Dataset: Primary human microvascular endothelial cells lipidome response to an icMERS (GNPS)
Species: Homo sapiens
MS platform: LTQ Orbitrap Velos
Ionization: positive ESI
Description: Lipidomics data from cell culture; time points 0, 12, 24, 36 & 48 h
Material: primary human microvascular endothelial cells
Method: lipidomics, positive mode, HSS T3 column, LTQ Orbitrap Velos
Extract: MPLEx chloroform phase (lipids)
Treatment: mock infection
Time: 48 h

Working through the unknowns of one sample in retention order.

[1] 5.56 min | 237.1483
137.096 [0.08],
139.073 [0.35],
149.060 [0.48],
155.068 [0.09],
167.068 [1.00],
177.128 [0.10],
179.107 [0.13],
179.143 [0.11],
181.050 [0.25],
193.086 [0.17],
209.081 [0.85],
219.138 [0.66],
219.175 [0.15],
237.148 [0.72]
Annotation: Assigned ions: 219.138 C14H19O2+, 193.086 C11H13O3+, 179.107 C11H15O2+, 149.060 C9H9O2+. C14H21O3+; most likely C14H20O3 as [M+H]+. No structure assigned.

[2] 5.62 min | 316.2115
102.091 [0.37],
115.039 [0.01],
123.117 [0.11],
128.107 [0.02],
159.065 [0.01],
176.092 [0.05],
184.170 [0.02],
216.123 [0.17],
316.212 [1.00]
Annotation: Fragment formulas: 216.123 C10H18NO4+, 123.117 C9H15+, 102.091 C5H12NO+. Tentatively COC(=O)CCC(=O)OCCN1C(C)(C)CC(O)CC1(C)C or a related isomer (C16H29NO5, [M+H]+). Likely class: Fatty Acyls. Estimated probability 0.52.
Candidates for C16H29NO5 [M+H]+, with the chance of each: COC(=O)CCC(=O)OCCN1C(C)(C)CC(O)CC1(C)C (0.44); C=C(CC(=O)OC)OOCCN1C(C)(C)CC(O)CC1(C)C (0.07); COC(=O)CCC(=O)OCCN1C(C)(C)CCC(O)C1(C)C (0.05); other (0.44)

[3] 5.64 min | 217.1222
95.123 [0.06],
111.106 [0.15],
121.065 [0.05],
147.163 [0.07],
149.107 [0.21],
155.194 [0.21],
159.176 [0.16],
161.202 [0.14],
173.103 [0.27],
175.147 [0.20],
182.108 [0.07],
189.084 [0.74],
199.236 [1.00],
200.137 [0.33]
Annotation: The ion is C14H17O2+. This scan alone may not settle the call. Some main peaks are unassigned, so the spectrum may be mixed.

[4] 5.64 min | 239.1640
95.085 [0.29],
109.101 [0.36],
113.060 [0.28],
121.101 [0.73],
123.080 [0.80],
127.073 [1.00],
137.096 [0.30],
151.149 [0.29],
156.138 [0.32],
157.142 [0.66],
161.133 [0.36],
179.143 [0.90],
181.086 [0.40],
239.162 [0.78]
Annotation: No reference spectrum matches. Formula: undetermined. Neutral losses: C2H4O2 to 179.143. Fragments with one fitting formula: 161.133 C12H17+, 121.101 C9H13+, 109.101 C8H13+.

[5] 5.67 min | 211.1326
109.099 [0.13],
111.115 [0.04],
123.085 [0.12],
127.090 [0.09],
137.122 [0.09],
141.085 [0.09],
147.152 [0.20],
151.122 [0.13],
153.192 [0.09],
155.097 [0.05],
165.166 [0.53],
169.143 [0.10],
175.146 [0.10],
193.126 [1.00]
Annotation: The ion is C12H19O3+. This scan alone may not settle the call. Some main peaks are unassigned, so the spectrum may be mixed.

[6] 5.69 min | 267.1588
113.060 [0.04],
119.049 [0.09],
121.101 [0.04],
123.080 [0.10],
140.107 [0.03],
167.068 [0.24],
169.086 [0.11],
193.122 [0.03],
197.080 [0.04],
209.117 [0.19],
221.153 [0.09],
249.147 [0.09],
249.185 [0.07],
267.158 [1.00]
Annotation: Fragment formulas: 249.147 C13H22NaO3+, 169.086 C9H13O3+, 167.068 C7H12NaO3+, 123.080 C8H11O+. Ion formula probably C13H24NaO4+. Estimated probability 0.64.

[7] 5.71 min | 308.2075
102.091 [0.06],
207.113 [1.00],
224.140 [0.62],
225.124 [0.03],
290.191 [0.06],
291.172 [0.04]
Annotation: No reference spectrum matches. Formula: undetermined.

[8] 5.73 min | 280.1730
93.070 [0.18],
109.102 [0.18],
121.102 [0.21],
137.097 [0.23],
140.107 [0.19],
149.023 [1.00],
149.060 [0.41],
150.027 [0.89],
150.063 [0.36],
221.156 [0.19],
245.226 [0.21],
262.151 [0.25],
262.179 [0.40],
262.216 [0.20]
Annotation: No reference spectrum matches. Formula: undetermined. Fragments with one fitting formula: 140.107 C8H14NO+, 137.097 C9H13O+, 121.102 C9H13+.
